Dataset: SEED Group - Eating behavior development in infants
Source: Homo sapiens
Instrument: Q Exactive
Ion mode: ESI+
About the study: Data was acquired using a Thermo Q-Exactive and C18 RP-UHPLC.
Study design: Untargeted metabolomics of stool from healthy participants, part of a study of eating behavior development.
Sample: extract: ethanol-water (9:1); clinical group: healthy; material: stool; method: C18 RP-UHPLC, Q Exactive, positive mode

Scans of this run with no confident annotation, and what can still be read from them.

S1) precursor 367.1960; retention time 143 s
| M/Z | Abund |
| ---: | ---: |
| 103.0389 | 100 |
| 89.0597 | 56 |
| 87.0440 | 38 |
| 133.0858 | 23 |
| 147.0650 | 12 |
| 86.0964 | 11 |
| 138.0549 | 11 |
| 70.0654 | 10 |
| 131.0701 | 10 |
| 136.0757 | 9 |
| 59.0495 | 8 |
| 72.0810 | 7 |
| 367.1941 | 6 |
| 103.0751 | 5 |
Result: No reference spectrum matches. No confident formula. Small ions: 138.0549 C7H8NO2+, 136.0757 C8H10NO+, 131.0701 C6H11O3+, 103.0751 C5H11O2+, 103.0389 C4H7O3+, 89.0597 C4H9O2+, 87.0440 C4H7O2+, 86.0964 C5H12N+, 72.0810 C4H10N+, 70.0654 C4H8N+, 59.0495 C3H7O+. Commonly read as 89.0597 (polyethylene glycol unit), though other structures fit.

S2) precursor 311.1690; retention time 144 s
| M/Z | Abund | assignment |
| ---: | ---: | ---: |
| 89.0596 | 100 | C4H9O2+ |
| 73.0286 | 73 | C3H5O2+ |
| 133.0858 | 44 |  |
| 177.1120 | 9 | C8H17O4+ loss of C5H10O4 |
| 283.1745 | 7 | C12H27O7+ loss of CO |
| 177.0544 | 6 |  |
| 87.0440 | 5 | C4H7O2+ |
| 178.0578 | 3 |  |
| 70.0653 | 3 |  |
| 145.0282 | 2 |  |
| 107.0701 | 2 |  |
| 195.1225 | 2 |  |
| 86.0964 | 2 |  |
| 239.1487 | 2 |  |
Result: Likely O=COCCOCCOCCOCCOCCOCCO (C13H26O8, [M+H]+). Class: Carboxylic acids and derivatives.
Chance of each structure for C13H26O8 [M+H]+: O=COCCOCCOCCOCCOCCOCCO: 0.71 | O=C(O)CCOCCOCCOCCOCCOCCO: 0.03 | something else: 0.26

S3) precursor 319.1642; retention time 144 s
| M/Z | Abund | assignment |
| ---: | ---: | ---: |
| 176.1068 | 100 | C11H14NO+ loss of C6H9NO3 |
| 158.0964 | 11 | C11H12N+ loss of C6H11NO4 |
| 116.0705 | 6 | C5H10NO2+ |
| 177.1105 | 5 |  |
| 119.0728 | 3 |  |
| 160.0789 | 2 |  |
Result: C17H23N2O4+; most likely C17H22N2O4 as [M+H]+. No structure assigned. Class: Carboxylic acids and derivatives.

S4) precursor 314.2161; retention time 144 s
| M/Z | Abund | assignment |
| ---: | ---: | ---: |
| 103.0753 | 100 | C5H11O2+ |
| 59.0495 | 76 | C3H7O+ |
| 89.0597 | 72 | C4H9O2+ |
| 133.0858 | 43 |  |
| 297.1899 | 33 | C13H29O7+ loss of NH3 |
| 161.0596 | 26 |  |
| 147.1014 | 26 | C7H15O3+ loss of C6H17NO4 |
| 255.1124 | 18 |  |
| 70.0654 | 17 |  |
| 149.0597 | 13 | C9H9O2+ loss of C4H23NO5 |
| 86.0964 | 12 |  |
| 193.0857 | 12 |  |
| 177.1121 | 11 |  |
| 72.0810 | 10 |  |
Result: Likely hexaethylene glycol monomethyl ether, COCCOCCOCCOCCOCCOCCO (C13H28O7, [M+NH4]+).
Chance of each structure for C13H28O7 [M+NH4]+: hexaethylene glycol monomethyl ether, COCCOCCOCCOCCOCCOCCO: 0.76 | something else: 0.24

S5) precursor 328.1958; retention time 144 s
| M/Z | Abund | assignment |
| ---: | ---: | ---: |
| 89.0597 | 100 | C4H9O2+ |
| 73.0286 | 58 | C3H5O2+ |
| 133.0858 | 57 |  |
| 283.1744 | 39 | C12H27O7+ loss of CH3NO |
| 177.1120 | 15 | C8H17O4+ loss of C5H13NO4 |
| 70.0653 | 11 |  |
| 136.0756 | 6 |  |
| 311.1688 | 6 | C13H27O8+ loss of NH3 |
| 169.1333 | 5 |  |
| 205.1071 | 4 |  |
| 195.1226 | 3 |  |
| 239.1485 | 3 |  |
| 87.0441 | 3 |  |
| 86.0964 | 2 |  |
Result: Likely O=COCCOCCOCCOCCOCCOCCO (C13H26O8, [M+NH4]+).
Chance of each structure for C13H26O8 [M+NH4]+: O=COCCOCCOCCOCCOCCOCCO: 0.75 | something else: 0.25

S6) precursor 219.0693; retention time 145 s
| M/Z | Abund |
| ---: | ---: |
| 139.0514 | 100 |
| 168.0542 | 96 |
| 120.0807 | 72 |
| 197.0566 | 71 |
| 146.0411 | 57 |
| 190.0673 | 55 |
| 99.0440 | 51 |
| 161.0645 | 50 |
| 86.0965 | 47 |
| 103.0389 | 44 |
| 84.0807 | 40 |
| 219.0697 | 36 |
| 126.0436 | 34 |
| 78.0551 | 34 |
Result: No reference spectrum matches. No confident formula. Small ions: 103.0389 C4H7O3+, 99.0440 C5H7O2+.

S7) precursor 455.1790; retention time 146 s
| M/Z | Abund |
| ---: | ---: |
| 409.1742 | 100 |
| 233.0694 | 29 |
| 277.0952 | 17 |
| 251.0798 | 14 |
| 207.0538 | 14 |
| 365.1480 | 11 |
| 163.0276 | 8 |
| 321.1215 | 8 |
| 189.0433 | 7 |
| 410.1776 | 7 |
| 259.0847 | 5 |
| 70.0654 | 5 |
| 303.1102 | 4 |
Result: Likely metal adduct ion.

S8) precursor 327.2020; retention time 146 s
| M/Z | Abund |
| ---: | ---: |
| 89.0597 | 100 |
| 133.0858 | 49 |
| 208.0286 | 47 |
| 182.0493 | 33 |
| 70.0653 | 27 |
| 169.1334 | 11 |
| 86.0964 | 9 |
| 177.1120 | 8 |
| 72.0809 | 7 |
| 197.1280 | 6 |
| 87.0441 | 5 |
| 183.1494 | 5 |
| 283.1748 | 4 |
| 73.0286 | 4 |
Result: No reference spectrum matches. No confident formula. Small ions: 169.1334 C9H17N2O+, 89.0597 C4H9O2+, 86.0964 C5H12N+, 72.0809 C4H10N+, 70.0653 C4H8N+. Commonly read as 89.0597 (polyethylene glycol unit), 70.0653 (proline immonium), though other structures fit.

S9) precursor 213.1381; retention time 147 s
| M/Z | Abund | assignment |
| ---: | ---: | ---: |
| 105.0698 | 100 | C8H9+ loss of C6H8N2 |
| 213.1384 | 32 | C14H17N2+ (precursor) |
| 183.0776 | 13 |  |
| 161.0645 | 10 |  |
| 139.0514 | 9 |  |
| 138.0323 | 6 |  |
| 152.0592 | 3 |  |
| 190.0672 | 3 |  |
| 174.0723 | 3 |  |
| 106.0731 | 3 |  |
| 160.0454 | 3 |  |
| 89.0597 | 2 |  |
Result: Best ion formula, uncertain: C14H17N2+. Another ion of the same compound would help confirm this.

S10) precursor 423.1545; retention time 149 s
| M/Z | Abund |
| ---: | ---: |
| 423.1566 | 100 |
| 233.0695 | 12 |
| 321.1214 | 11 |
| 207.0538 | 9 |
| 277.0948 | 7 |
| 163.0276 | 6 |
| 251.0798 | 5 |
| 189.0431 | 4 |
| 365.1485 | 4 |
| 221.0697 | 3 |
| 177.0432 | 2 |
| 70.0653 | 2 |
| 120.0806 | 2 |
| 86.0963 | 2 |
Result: Likely metal adduct ion.

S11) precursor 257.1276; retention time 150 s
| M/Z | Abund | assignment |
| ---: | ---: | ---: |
| 257.1287 | 100 | C15H17N2O2+ (precursor) |
| 131.0491 | 80 | C9H7O+ loss of C6H10N2O |
| 109.0760 | 76 | C6H9N2+ loss of C9H8O2 |
| 103.0542 | 67 | C8H7+ loss of C7H10N2O2 |
| 234.9514 | 59 |  |
| 105.0699 | 48 | C8H9+ loss of C7H8N2O2 |
| 107.0491 | 39 | C7H7O+ loss of C8H10N2O |
| 86.0964 | 35 | C5H12N+ loss of C10H5NO2 |
| 144.1019 | 34 |  |
| 70.0654 | 31 | C4H8N+ loss of C11H9NO2 |
| 72.0810 | 18 | C4H10N+ loss of C11H7NO2 |
| 142.1227 | 17 |  |
| 84.9597 | 16 |  |
| 84.0808 | 15 | C5H10N+ loss of C10H7NO2 |
Result: Best ion formula, uncertain: C15H17N2O2+. May be an in-source fragment.

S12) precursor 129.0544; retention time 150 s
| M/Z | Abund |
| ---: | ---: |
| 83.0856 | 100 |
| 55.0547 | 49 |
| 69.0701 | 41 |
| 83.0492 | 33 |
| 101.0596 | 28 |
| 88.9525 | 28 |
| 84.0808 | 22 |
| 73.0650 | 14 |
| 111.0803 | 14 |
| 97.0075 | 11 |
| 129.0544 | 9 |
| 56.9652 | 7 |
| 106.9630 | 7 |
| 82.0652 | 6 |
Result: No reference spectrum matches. No confident formula. Precursor loses CO to 101.0596, CH2O2 to 83.0492, C2H2O3 to 55.0547. Small ions: 101.0596 C5H9O2+, 83.0492 C5H7O+, 73.0650 C4H9O+, 69.0701 C5H9+, 55.0547 C4H7+.

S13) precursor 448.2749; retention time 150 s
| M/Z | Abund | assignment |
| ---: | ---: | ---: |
| 87.0441 | 100 | C4H7O2+ |
| 89.0597 | 22 | C4H9O2+ |
| 131.0702 | 15 | C6H11O3+ |
| 113.0596 | 14 | C6H9O2+ |
| 133.0858 | 12 |  |
| 70.0654 | 5 |  |
| 73.0286 | 4 | C3H5O2+ |
| 219.1227 | 4 | C10H19O5+ |
| 387.1990 | 4 |  |
| 95.0491 | 4 | C6H7O+ |
| 175.0964 | 4 |  |
| 177.1122 | 4 |  |
| 345.1887 | 4 |  |
| 73.0650 | 3 |  |
Result: Best ion formula, uncertain: C18H42NO11+.

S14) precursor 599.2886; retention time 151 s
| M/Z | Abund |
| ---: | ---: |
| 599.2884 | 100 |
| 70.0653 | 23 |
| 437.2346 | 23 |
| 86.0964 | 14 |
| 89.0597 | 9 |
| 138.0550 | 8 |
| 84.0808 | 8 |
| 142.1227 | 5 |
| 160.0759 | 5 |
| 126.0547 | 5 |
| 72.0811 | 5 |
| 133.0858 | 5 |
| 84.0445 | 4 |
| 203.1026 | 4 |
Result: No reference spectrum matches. No confident formula. Precursor loses C6H10O5 to 437.2346. Small ions: 142.1227 C8H16NO+, 138.0550 C7H8NO2+, 126.0547 C6H8NO2+, 89.0597 C4H9O2+, 86.0964 C5H12N+, 84.0808 C5H10N+, 84.0445 C4H6NO+, 72.0811 C4H10N+, 70.0653 C4H8N+. Commonly read as 89.0597 (polyethylene glycol unit), 86.0964 (leucine or isoleucine immonium), 84.0808 (lysine or pipecolate immonium), though other structures fit.

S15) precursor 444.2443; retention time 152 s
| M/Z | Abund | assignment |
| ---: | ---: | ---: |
| 89.0597 | 100 | C4H9O2+ |
| 133.0858 | 60 |  |
| 283.1746 | 50 | C12H27O7+ loss of C6H11NO4 |
| 70.0654 | 30 |  |
| 86.0964 | 26 |  |
| 103.0389 | 26 | C4H7O3+ |
| 177.1122 | 18 | C8H17O4+ |
| 87.0441 | 17 | C4H7O2+ |
| 83.0492 | 13 | C5H7O+ |
| 72.0810 | 11 |  |
| 229.1545 | 8 |  |
| 217.1180 | 7 |  |
| 120.0806 | 6 |  |
| 127.0389 | 6 | C6H7O3+ |
Result: Best ion formula, uncertain: C18H38NO11+.

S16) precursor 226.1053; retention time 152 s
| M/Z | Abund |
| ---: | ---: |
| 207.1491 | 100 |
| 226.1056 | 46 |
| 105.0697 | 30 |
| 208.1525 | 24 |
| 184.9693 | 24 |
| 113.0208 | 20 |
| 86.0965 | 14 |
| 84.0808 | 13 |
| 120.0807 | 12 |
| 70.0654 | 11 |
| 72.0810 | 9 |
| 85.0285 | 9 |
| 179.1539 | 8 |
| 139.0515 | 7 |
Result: Best ion formula, uncertain: C9H17NNaO4+. Another ion of the same compound would help confirm this.

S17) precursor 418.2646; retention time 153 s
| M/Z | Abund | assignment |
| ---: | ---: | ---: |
| 87.0440 | 100 | C4H7O2+ |
| 89.0596 | 62 | C4H9O2+ |
| 133.0858 | 36 |  |
| 131.0702 | 22 | C6H11O3+ |
| 175.0964 | 13 | C8H15O4+ |
| 177.1120 | 10 | C8H17O4+ |
| 113.0595 | 8 | C6H9O2+ |
| 59.0495 | 6 | C3H7O+ |
| 327.2008 | 6 | C14H31O8+ loss of C3H9NO2 |
| 70.0654 | 6 |  |
| 103.0752 | 5 | C5H11O2+ |
| 86.0964 | 5 |  |
| 283.1744 | 4 | C12H27O7+ loss of C5H13NO3 |
| 128.1068 | 4 |  |
Result: C17H40NO10+; most likely C17H36O10 as [M+NH4]+. No structure assigned.

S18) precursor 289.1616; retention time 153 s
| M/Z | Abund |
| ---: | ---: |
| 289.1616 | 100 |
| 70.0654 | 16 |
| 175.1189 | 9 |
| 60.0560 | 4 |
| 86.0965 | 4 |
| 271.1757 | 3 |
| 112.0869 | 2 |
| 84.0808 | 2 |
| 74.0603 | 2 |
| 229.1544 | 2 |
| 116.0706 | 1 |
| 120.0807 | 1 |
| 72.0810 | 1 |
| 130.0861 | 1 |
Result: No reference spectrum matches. Ranked ion formulas (unconfirmed): C10H21N6O4+ (score 0.47, explains 80%). Small ions: 130.0861 C6H12NO2+, 120.0807 C8H10N+, 116.0706 C5H10NO2+, 112.0869 C5H10N3+, 86.0965 C5H12N+, 84.0808 C5H10N+, 74.0603 C3H8NO+, 72.0810 C4H10N+, 70.0654 C4H8N+. Commonly read as 86.0965 (leucine or isoleucine immonium), 70.0654 (proline immonium), though other structures fit.

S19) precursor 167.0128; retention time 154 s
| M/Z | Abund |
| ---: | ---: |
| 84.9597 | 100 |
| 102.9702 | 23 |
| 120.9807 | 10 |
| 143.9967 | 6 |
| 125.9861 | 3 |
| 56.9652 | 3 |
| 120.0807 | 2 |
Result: Likely inorganic or metal-containing ion.

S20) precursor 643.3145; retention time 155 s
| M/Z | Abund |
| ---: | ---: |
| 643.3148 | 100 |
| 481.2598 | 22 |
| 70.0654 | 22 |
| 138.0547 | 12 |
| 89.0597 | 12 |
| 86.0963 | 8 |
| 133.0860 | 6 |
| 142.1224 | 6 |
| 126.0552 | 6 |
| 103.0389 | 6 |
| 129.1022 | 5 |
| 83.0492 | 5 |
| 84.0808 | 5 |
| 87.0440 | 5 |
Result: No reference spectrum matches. No confident formula. Small ions: 142.1224 C8H16NO+, 138.0547 C7H8NO2+, 129.1022 C6H13N2O+, 126.0552 C6H8NO2+, 103.0389 C4H7O3+, 89.0597 C4H9O2+, 87.0440 C4H7O2+, 86.0963 C5H12N+, 84.0808 C5H10N+, 83.0492 C5H7O+, 70.0654 C4H8N+. Commonly read as 89.0597 (polyethylene glycol unit), 86.0963 (leucine or isoleucine immonium), 84.0808 (lysine or pipecolate immonium), though other structures fit.

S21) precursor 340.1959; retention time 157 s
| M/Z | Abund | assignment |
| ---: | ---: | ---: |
| 103.0389 | 100 | C4H7O3+ |
| 89.0597 | 45 | C4H9O2+ |
| 133.0859 | 38 |  |
| 87.0441 | 33 | C4H7O2+ |
| 85.0285 | 17 | C4H5O2+ |
| 147.0651 | 16 | C6H11O4+ loss of C8H19NO4 |
| 340.1956 | 14 | C14H30NO8+ (precursor) |
| 131.0703 | 12 | C6H11O3+ |
| 103.0752 | 7 | C5H11O2+ |
| 235.1175 | 7 | C10H19O6+ loss of C4H11NO2 |
| 59.0496 | 7 | C3H7O+ |
| 323.1694 | 6 | C14H27O8+ loss of NH3 |
| 175.0965 | 6 | C8H15O4+ loss of C6H15NO4 |
| 133.0649 | 6 | C9H9O+ |
Result: [M+NH4]+ of C14H26O8; best candidate, uncertain: 1,4,7,10,13,16,19-heptaoxacyclohenicosan-2-one, O=C1COCCOCCOCCOCCOCCOCCO1.
Chance of each structure for C14H26O8 [M+NH4]+: 1,4,7,10,13,16,19-heptaoxacyclohenicosan-2-one, O=C1COCCOCCOCCOCCOCCOCCO1: 0.63 | something else: 0.37

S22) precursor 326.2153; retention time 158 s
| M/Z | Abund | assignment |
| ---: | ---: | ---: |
| 87.0441 | 100 | C4H7O2+ |
| 89.0597 | 82 | C4H9O2+ |
| 133.0858 | 48 |  |
| 115.0753 | 30 | C6H11O2+ |
| 326.2173 | 14 | C14H32NO7+ (precursor) |
| 73.0286 | 10 | C3H5O2+ |
| 70.0654 | 9 |  |
| 88.0474 | 8 |  |
| 177.1121 | 7 | C8H17O4+ loss of C6H15NO3 |
| 86.0964 | 5 |  |
| 72.0810 | 4 |  |
| 84.0808 | 3 |  |
| 148.1120 | 3 |  |
| 144.0808 | 3 |  |
Result: C14H32NO7+; most likely C14H28O7 as [M+NH4]+. No structure assigned.
Chance of each structure: 21-Crown-7, C1COCCOCCOCCOCCOCCOCCO1 as [M+NH4]+: 0.45 | C=COCCOCCOCCOCCOCCOCCO as [M+NH4]+: 0.12 | 2-methyl-1,3,6,9,12,15,18-heptaoxacycloicosane, CC1OCCOCCOCCOCCOCCOCCO1 as [M+NH4]+: 0.07 | NCCOCCOCCOCCOCCOCCOCCO as [M+H]+: 0.03 | something else: 0.33

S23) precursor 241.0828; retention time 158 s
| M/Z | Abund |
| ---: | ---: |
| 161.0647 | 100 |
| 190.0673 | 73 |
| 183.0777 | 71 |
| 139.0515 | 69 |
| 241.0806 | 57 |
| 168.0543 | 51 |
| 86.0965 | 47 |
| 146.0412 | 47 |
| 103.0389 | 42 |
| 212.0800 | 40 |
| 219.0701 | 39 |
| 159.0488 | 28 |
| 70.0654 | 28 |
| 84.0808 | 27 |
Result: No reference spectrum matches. No confident formula. Small ions: 103.0389 C4H7O3+, 84.0808 C5H10N+, 70.0654 C4H8N+. Commonly read as 84.0808 (lysine or pipecolate immonium), 70.0654 (proline immonium), though other structures fit.

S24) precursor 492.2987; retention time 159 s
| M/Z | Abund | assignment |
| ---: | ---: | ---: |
| 87.0441 | 100 | C4H7O2+ |
| 89.0597 | 31 | C4H9O2+ |
| 70.0654 | 24 |  |
| 133.0858 | 16 |  |
| 231.0974 | 16 |  |
| 113.0596 | 16 | C6H9O2+ |
| 131.0702 | 11 | C6H11O3+ |
| 389.2146 | 6 |  |
| 86.0965 | 6 |  |
| 120.0806 | 6 |  |
| 73.0286 | 5 | C3H5O2+ |
| 431.2246 | 5 |  |
| 175.0965 | 5 | C8H15O4+ |
| 177.1121 | 4 | C8H17O4+ |
Result: Best ion formula, uncertain: C20H46NO12+.

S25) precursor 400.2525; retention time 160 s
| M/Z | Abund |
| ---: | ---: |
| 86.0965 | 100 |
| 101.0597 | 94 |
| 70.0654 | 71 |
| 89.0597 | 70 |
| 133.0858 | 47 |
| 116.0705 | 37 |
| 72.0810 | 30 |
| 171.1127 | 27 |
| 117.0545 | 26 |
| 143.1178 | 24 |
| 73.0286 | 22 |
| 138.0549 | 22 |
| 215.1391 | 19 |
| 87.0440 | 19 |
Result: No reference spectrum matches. Ranked ion formulas (unconfirmed): C17H38NO9+ (score 0.12, explains 81%). Small ions: 171.1127 C8H15N2O2+, 143.1178 C7H15N2O+, 138.0549 C7H8NO2+, 117.0545 C5H9O3+, 116.0705 C5H10NO2+, 101.0597 C5H9O2+, 89.0597 C4H9O2+, 87.0440 C4H7O2+, 86.0965 C5H12N+, 73.0286 C3H5O2+, 72.0810 C4H10N+, 70.0654 C4H8N+. Commonly read as 89.0597 (polyethylene glycol unit), 86.0965 (leucine or isoleucine immonium), 70.0654 (proline immonium), though other structures fit.

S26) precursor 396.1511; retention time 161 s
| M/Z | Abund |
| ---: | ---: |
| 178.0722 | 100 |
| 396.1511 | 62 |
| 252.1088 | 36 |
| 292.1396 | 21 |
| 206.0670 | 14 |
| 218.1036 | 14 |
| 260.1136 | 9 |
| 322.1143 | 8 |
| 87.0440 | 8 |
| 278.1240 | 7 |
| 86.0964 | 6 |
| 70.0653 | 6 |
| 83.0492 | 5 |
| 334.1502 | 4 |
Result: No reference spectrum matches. No confident formula. Small ions: 87.0440 C4H7O2+, 86.0964 C5H12N+, 83.0492 C5H7O+, 70.0653 C4H8N+.

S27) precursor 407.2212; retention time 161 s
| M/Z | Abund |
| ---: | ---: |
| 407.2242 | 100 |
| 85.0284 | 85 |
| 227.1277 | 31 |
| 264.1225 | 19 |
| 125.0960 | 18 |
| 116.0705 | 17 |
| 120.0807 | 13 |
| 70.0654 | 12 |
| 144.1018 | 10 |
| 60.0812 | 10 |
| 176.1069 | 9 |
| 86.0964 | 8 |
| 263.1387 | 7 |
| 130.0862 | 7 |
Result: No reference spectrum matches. No confident formula. Small ions: 144.1018 C7H14NO2+, 130.0862 C6H12NO2+, 125.0960 C8H13O+, 120.0807 C8H10N+, 116.0705 C5H10NO2+, 86.0964 C5H12N+, 85.0284 C4H5O2+, 70.0654 C4H8N+, 60.0812 C3H10N+. Commonly read as 85.0284 (the acylcarnitine marker), though other structures fit.

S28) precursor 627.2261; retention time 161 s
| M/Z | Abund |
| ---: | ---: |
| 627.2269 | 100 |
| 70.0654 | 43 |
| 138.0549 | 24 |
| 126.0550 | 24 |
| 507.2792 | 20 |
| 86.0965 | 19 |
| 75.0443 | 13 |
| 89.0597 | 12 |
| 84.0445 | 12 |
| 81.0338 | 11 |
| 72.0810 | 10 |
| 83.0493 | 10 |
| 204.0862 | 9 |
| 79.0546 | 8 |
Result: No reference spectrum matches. Ranked ion formulas (unconfirmed): C24H39N2O17+ (score 0.12, explains 93%). Small ions: 138.0549 C7H8NO2+, 126.0550 C6H8NO2+, 89.0597 C4H9O2+, 86.0965 C5H12N+, 84.0445 C4H6NO+, 83.0493 C5H7O+, 81.0338 C5H5O+, 79.0546 C6H7+, 75.0443 C3H7O2+, 72.0810 C4H10N+, 70.0654 C4H8N+. Commonly read as 89.0597 (polyethylene glycol unit), 86.0965 (leucine or isoleucine immonium), 84.0445 (glutamate or glutamine fragment), though other structures fit.

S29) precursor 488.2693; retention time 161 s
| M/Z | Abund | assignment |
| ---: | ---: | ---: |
| 89.0597 | 100 | C4H9O2+ |
| 133.0858 | 70 |  |
| 327.2010 | 34 | C14H31O8+ loss of C6H11NO4 |
| 177.1121 | 16 | C8H17O4+ |
| 83.0492 | 12 | C5H7O+ |
| 86.0965 | 12 |  |
| 70.0654 | 9 |  |
| 87.0441 | 8 | C4H7O2+ |
| 103.0389 | 8 | C4H7O3+ |
| 127.0388 | 5 | C6H7O3+ |
| 72.0810 | 5 |  |
| 142.1226 | 3 |  |
| 239.1488 | 3 |  |
| 221.1384 | 3 |  |
Result: C20H42NO12+; most likely C20H38O12 as [M+NH4]+. No structure assigned.
